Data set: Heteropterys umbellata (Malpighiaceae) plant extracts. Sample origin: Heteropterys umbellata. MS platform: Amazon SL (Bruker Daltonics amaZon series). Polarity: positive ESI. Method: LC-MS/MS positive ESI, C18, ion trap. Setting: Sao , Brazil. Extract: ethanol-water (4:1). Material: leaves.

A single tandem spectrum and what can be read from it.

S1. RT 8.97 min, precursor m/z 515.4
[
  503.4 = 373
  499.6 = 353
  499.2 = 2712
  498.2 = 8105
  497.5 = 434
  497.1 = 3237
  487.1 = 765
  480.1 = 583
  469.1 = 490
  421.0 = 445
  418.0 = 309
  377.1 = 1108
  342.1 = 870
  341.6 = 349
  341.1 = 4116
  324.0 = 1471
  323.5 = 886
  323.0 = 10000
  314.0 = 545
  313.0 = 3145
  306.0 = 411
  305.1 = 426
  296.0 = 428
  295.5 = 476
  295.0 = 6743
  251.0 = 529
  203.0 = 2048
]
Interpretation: Ion formula probably C30H52NaO5+. The call may need more than this one scan.
